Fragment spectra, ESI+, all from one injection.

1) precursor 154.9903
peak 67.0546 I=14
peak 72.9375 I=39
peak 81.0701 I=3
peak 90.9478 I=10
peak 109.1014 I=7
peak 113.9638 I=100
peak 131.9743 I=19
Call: Reads as inorganic or metal-containing ion. It comes off at 8.8 min.

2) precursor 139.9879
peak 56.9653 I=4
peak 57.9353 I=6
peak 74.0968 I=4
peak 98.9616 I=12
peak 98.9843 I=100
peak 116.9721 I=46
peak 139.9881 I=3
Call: Reads as inorganic or metal-containing ion. It comes off at 8.9 min.

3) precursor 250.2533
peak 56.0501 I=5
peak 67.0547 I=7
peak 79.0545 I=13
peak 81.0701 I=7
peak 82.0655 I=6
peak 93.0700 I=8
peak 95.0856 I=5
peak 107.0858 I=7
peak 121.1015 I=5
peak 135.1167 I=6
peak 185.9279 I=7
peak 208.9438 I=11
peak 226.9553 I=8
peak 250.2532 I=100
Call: Ion formula probably C17H32N+. The call may need more than this one scan. It comes off at 9.2 min.
Peaks:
  250.2532 = C17H32N+ precursor
  135.1167 = C10H15+
  121.1015 = C9H13+
  107.0858 = C8H11+
  95.0856 = C7H11+
  93.0700 = C7H9+
  82.0655 = C5H8N+
  81.0701 = C6H9+
  79.0545 = C6H7+
  67.0547 = C5H7+
  56.0501 = C3H6N+

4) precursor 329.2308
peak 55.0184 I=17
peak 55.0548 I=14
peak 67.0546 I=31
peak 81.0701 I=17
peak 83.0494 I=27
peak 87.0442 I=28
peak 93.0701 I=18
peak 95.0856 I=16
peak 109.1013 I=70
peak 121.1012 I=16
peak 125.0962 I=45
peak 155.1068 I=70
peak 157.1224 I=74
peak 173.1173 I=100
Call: Fragments with one fitting formula: 173.1173 C9H17O3+, 157.1224 C9H17O2+, 155.1068 C9H15O2+, 125.0962 C8H13O+, 121.1012 C9H13+, 109.1013 C8H13+, 95.0856 C7H11+, 93.0701 C7H9+, 87.0442 C4H7O2+, 83.0494 C5H7O+, 81.0701 C6H9+, 67.0546 C5H7+. No confident formula. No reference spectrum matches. It comes off at 9.4 min.

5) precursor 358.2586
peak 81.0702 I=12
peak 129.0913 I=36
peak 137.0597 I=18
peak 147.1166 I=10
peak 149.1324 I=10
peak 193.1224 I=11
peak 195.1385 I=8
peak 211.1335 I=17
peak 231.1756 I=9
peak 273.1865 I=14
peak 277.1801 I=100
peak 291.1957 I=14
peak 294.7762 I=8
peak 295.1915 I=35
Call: C19H36NO5+; most likely C19H32O5 as [M+NH4]+. No structure assigned. It comes off at 9.5 min.
Peaks:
  295.1915 = C17H27O4+ (C2H9NO lost)
  291.1957 = C18H27O3+ (CH9NO2 lost)
  277.1801 = C17H25O3+ (C2H11NO2 lost)
  211.1335 = C12H19O3+
  195.1385 = C12H19O2+
  193.1224 = C12H17O2+
  149.1324 = C11H17+
  147.1166 = C11H15+
  137.0597 = C8H9O2+
  129.0913 = C7H13O2+
  81.0702 = C6H9+

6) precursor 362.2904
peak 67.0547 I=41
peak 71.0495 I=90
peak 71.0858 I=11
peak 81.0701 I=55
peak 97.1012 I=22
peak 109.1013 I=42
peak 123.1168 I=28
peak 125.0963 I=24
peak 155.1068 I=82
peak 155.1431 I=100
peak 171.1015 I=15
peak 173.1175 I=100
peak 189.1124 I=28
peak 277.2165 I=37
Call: Tentatively the lipid FA 19:1;O3 (C19H36O5, [M+NH4]+). It comes off at 9.5 min.
Peaks:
  277.2165 = C18H29O2+ (CH11NO3 lost)
  189.1124 = C9H17O4+
  173.1175 = C9H17O3+
  171.1015 = C9H15O3+
  155.1431 = C10H19O+
  155.1068 = C9H15O2+
  125.0963 = C8H13O+
  123.1168 = C9H15+
  109.1013 = C8H13+
  97.1012 = C7H13+
  81.0701 = C6H9+
  71.0858 = C5H11+
  71.0495 = C4H7O+
  67.0547 = C5H7+

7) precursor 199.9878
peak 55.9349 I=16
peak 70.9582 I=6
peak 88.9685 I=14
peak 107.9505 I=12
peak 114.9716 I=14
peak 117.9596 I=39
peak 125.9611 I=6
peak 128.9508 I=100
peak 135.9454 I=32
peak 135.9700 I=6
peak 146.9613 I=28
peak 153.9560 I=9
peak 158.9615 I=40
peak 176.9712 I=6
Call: Reads as inorganic or metal-containing ion. It comes off at 9.7 min.

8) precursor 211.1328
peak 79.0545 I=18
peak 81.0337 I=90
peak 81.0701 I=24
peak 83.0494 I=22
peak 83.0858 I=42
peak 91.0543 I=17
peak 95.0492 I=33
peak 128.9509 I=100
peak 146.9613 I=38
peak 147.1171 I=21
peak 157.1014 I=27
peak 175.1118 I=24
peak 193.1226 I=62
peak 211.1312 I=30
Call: C12H19O3+; most likely C12H18O3 as [M+H]+. No structure assigned. It comes off at 9.7 min.
Peaks:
  211.1312 = C12H19O3+ precursor
  193.1226 = C12H17O2+ (H2O lost)
  175.1118 = C12H15O+ (2 H2O lost)
  157.1014 = C12H13+ (3 H2O lost)
  147.1171 = C11H15+ (CH2O2 + H2O lost)
  95.0492 = C6H7O+
  91.0543 = C7H7+
  83.0858 = C6H11+
  83.0494 = C5H7O+
  81.0701 = C6H9+
  81.0337 = C5H5O+
  79.0545 = C6H7+
Possible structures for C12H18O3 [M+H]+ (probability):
  0.38 2-furan-octanoic acid, O=C(O)CCCCCCCc1ccco1
  0.62 other

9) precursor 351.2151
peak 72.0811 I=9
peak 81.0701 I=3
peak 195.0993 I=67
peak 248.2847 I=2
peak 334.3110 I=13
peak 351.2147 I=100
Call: C18H32NaO5+; most likely C18H32O5 as [M+Na]+. No structure assigned. This ion alone may not settle the call. It comes off at 9.7 min.
Peaks:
  351.2147 = C18H32NaO5+ precursor
  195.0993 = C9H16NaO3+
  81.0701 = C6H9+

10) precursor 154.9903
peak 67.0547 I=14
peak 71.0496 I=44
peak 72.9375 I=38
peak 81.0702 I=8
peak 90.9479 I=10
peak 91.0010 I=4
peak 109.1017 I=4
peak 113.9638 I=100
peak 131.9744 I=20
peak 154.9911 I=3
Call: Reads as inorganic or metal-containing ion. It comes off at 9.7 min.

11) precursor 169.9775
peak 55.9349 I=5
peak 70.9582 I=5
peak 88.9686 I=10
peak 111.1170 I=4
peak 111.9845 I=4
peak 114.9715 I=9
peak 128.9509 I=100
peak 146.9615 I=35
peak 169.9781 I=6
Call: Reads as inorganic or metal-containing ion. It comes off at 9.9 min.

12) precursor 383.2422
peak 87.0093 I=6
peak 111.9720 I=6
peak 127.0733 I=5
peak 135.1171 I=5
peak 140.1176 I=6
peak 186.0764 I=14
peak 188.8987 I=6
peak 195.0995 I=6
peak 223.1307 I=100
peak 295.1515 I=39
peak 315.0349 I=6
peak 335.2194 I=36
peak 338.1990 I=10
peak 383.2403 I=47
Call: Ion formula probably C19H36NaO6+. This ion alone may not settle the call. It comes off at 9.9 min.
Peaks:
  383.2403 = C19H36NaO6+ precursor
  335.2194 = C18H32NaO4+ (CH4O2 lost)
  295.1515 = C14H24NaO5+ (C5H12O lost)
  223.1307 = C11H20NaO3+
  195.0995 = C9H16NaO3+
  135.1171 = C10H15+
  127.0733 = C5H12NaO2+

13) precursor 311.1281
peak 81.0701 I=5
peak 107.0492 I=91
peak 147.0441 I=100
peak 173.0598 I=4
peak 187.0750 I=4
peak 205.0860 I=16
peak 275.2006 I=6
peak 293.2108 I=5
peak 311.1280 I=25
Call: C19H19O4+; most likely C19H18O4 as [M+H]+. No structure assigned. It comes off at 9.9 min.
Peaks:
  311.1280 = C19H19O4+ precursor
  205.0860 = C12H13O3+
  147.0441 = C9H7O2+
  107.0492 = C7H7O+
  81.0701 = C6H9+
Possible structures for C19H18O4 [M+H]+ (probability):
  0.42 5-hydroxy-1,7-bis(4-hydroxyphenyl)hepta-4,6-dien-3-one, O=C(C=C(O)C=Cc1ccc(O)cc1)CCc1ccc(O)cc1
  0.58 other

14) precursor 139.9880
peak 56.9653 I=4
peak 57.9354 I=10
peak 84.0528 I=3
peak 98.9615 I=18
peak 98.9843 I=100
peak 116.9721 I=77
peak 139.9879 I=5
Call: Reads as inorganic or metal-containing ion. It comes off at 10.0 min.

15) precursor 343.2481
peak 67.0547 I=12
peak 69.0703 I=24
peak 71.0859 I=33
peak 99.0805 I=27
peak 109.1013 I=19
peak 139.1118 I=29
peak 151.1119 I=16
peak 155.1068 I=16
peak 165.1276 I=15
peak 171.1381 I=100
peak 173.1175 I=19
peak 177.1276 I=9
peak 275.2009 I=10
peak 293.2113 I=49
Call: Tentatively the lipid FA 18:2;O3 methyl ester (C19H34O5, [M+H]+). It comes off at 10.0 min.
Peaks:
  293.2113 = C18H29O3+ (CH6O2 lost)
  275.2009 = C18H27O2+ (CH8O3 lost)
  177.1276 = C12H17O+
  173.1175 = C9H17O3+
  171.1381 = C10H19O2+
  165.1276 = C11H17O+
  155.1068 = C9H15O2+
  151.1119 = C10H15O+
  139.1118 = C9H15O+
  109.1013 = C8H13+
  99.0805 = C6H11O+
  71.0859 = C5H11+
  69.0703 = C5H9+
  67.0547 = C5H7+

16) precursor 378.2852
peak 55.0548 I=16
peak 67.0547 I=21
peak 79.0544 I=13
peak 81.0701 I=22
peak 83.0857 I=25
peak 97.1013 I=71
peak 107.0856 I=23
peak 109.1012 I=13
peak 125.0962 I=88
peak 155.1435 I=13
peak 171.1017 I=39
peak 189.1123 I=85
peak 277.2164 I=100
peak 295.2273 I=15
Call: C19H40NO6+; most likely C19H36O6 as [M+NH4]+. No structure assigned. It comes off at 10.0 min.
Peaks:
  295.2273 = C18H31O3+ (CH9NO3 lost)
  277.2164 = C18H29O2+
  189.1123 = C9H17O4+
  171.1017 = C9H15O3+
  155.1435 = C10H19O+
  125.0962 = C8H13O+
  109.1012 = C8H13+
  107.0856 = C8H11+
  97.1013 = C7H13+
  83.0857 = C6H11+
  81.0701 = C6H9+
  79.0544 = C6H7+
  67.0547 = C5H7+
  55.0548 = C4H7+

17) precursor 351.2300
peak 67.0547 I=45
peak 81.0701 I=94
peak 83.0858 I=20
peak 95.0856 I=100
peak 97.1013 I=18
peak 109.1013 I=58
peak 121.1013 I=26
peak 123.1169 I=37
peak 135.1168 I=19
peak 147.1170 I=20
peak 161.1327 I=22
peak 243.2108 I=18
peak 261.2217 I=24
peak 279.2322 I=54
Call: Fragments with one fitting formula: 161.1327 C12H17+, 147.1170 C11H15+, 135.1168 C10H15+, 123.1169 C9H15+, 121.1013 C9H13+, 109.1013 C8H13+, 97.1013 C7H13+, 95.0856 C7H11+, 83.0858 C6H11+, 81.0701 C6H9+, 67.0547 C5H7+. Tentative formulas, best first: C17H36O5P+ (score 0.09, explains 85%). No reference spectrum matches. It comes off at 10.0 min.

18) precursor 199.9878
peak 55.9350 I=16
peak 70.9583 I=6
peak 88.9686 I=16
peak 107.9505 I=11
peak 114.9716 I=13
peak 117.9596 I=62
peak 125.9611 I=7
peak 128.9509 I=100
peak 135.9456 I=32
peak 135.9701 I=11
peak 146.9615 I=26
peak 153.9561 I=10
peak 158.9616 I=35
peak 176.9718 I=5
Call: Reads as inorganic or metal-containing ion. It comes off at 10.1 min.

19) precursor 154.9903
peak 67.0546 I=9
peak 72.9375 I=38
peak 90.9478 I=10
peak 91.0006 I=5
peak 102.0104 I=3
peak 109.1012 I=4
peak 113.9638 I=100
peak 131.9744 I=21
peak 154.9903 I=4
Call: Reads as inorganic or metal-containing ion. It comes off at 10.1 min.

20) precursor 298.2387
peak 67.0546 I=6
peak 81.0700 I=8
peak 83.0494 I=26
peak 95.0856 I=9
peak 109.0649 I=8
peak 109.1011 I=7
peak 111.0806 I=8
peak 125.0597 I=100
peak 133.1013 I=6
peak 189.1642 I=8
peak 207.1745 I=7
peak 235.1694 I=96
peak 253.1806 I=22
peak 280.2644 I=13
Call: Ion formula probably C17H32NO3+. It comes off at 10.1 min.
Peaks:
  253.1806 = C15H25O3+ (C2H7N lost)
  235.1694 = C15H23O2+ (C2H9NO lost)
  207.1745 = C14H23O+ (C3H9NO2 lost)
  189.1642 = C14H21+
  133.1013 = C10H13+
  125.0597 = C7H9O2+
  111.0806 = C7H11O+
  109.1011 = C8H13+
  109.0649 = C7H9O+
  95.0856 = C7H11+
  83.0494 = C5H7O+
  81.0700 = C6H9+
  67.0546 = C5H7+

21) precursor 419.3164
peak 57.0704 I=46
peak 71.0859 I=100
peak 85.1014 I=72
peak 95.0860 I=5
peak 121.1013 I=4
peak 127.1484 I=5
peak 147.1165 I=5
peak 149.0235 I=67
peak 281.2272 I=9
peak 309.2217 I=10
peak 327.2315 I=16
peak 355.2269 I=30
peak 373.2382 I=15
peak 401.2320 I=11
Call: C26H43O4+; most likely C26H42O4 as [M+H]+. No structure assigned. It comes off at 10.1 min.
Peaks:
  149.0235 = C8H5O3+
  147.1165 = C11H15+
  127.1484 = C9H19+
  95.0860 = C7H11+
  85.1014 = C6H13+
  71.0859 = C5H11+
  57.0704 = C4H9+
Possible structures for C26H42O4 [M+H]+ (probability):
  0.30 Diisononyl phthalate, CC(C)CCCCCCOC(=O)c1ccccc1C(=O)OCCCCCCC(C)C
  0.08 Bis(3,5,5-trimethylhexyl) phthalate, CC(CCOC(=O)c1ccccc1C(=O)OCCC(C)CC(C)(C)C)CC(C)(C)C
  0.06 Maxacalcitol, C=C1C(=CC=C2CCCC3(C)C2CCC3C(C)OCCC(C)(C)O)CC(O)CC1O
  0.04 bis(2,4-dimethylheptyl) benzene-1,2-dicarboxylate, CCCC(C)CC(C)COC(=O)c1ccccc1C(=O)OCC(C)CC(C)CCC
  0.03 CC(C)CCCCCCCOC(=O)c1ccccc1C(=O)OCCCCCC(C)C
  0.49 other

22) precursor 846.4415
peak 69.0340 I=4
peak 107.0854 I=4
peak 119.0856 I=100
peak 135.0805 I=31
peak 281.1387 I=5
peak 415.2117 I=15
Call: Fragments with one fitting formula: 135.0805 C9H11O+, 119.0856 C9H11+. No confident formula. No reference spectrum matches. It comes off at 10.4 min.

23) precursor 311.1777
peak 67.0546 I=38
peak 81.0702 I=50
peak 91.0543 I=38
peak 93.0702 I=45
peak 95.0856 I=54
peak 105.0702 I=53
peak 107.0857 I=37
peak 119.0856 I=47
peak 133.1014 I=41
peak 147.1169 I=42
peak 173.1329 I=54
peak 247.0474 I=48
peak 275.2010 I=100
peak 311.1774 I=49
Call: Neutral losses: HCl to 275.2010. Fragments with one fitting formula: 173.1329 C13H17+, 147.1169 C11H15+, 133.1014 C10H13+, 119.0856 C9H11+, 107.0857 C8H11+, 105.0702 C8H9+, 95.0856 C7H11+, 93.0702 C7H9+, 91.0543 C7H7+, 81.0702 C6H9+, 67.0546 C5H7+. Tentative formulas, best first: C18H28ClO2+ (score 0.16, explains 91%). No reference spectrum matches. It comes off at 10.4 min.

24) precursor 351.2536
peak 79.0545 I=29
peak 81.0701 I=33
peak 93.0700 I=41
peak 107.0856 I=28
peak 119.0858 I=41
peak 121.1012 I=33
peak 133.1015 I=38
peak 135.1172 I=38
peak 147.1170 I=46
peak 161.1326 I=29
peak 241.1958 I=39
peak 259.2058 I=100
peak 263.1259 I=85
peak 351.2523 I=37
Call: C21H35O4+; most likely C21H34O4 as [M+H]+. No structure assigned. It comes off at 10.4 min.
Peaks:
  351.2523 = C21H35O4+ precursor
  259.2058 = C18H27O+ (C3H8O3 lost)
  241.1958 = C18H25+
  161.1326 = C12H17+
  147.1170 = C11H15+
  135.1172 = C10H15+
  133.1015 = C10H13+
  121.1012 = C9H13+
  119.0858 = C9H11+
  107.0856 = C8H11+
  93.0700 = C7H9+
  81.0701 = C6H9+
  79.0545 = C6H7+

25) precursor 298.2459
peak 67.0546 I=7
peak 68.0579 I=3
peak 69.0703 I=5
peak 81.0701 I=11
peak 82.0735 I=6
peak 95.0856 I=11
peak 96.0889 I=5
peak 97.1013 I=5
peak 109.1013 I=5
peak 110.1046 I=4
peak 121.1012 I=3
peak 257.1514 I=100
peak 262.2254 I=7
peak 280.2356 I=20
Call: Ion formula C18H33O3+; adduct and structure open. What was isolated is the M+1 isotope of that ion. It comes off at 10.5 min.

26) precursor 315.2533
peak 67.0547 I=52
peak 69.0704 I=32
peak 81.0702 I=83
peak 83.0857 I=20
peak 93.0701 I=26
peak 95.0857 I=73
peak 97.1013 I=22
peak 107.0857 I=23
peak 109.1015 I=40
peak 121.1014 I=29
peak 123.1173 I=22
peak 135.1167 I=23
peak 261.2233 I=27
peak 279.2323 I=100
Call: C18H35O4+; most likely C18H34O4 as [M+H]+. No structure assigned. Class: Fatty Acyls. It comes off at 10.5 min.
Peaks:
  279.2323 = C18H31O2+ (2 H2O lost)
  135.1167 = C10H15+
  123.1173 = C9H15+
  121.1014 = C9H13+
  109.1015 = C8H13+
  107.0857 = C8H11+
  97.1013 = C7H13+
  95.0857 = C7H11+
  93.0701 = C7H9+
  83.0857 = C6H11+
  81.0702 = C6H9+
  69.0704 = C5H9+
  67.0547 = C5H7+

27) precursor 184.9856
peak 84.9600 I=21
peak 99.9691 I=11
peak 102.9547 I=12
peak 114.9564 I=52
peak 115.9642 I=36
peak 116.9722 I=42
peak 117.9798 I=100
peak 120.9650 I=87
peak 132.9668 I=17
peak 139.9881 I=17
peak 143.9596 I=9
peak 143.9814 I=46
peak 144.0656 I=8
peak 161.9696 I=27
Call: Reads as inorganic or metal-containing ion. It comes off at 10.5 min.

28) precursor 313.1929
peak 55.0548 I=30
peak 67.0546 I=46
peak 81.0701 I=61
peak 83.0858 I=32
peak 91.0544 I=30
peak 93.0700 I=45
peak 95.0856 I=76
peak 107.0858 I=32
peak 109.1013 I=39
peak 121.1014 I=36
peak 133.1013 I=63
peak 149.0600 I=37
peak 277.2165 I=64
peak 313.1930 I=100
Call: Neutral losses: HCl to 277.2165. Fragments with one fitting formula: 133.1013 C10H13+, 121.1014 C9H13+, 109.1013 C8H13+, 107.0858 C8H11+, 95.0856 C7H11+, 93.0700 C7H9+, 91.0544 C7H7+, 83.0858 C6H11+, 81.0701 C6H9+, 67.0546 C5H7+. No confident formula. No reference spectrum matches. It comes off at 10.5 min.

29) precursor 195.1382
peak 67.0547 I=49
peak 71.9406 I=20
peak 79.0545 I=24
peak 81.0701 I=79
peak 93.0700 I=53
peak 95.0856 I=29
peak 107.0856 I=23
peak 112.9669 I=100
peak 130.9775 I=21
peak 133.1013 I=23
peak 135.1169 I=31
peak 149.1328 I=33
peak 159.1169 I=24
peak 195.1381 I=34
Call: Ion formula C12H19O2+; adduct and structure open. It comes off at 10.6 min.
Peaks:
  195.1381 = C12H19O2+ precursor
  159.1169 = C12H15+ (2 H2O lost)
  149.1328 = C11H17+ (CH2O2 lost)
  135.1169 = C10H15+ (C2H4O2 lost)
  133.1013 = C10H13+ (C2H6O2 lost)
  107.0856 = C8H11+ (C4H8O2 lost)
  95.0856 = C7H11+
  93.0700 = C7H9+
  81.0701 = C6H9+
  79.0545 = C6H7+
  67.0547 = C5H7+

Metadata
Instrument: Q Exactive
Method: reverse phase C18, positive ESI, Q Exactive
Material: Pickles
Extract: methanol-water 1:1
Title: Burger ingredients common human diet
Tags: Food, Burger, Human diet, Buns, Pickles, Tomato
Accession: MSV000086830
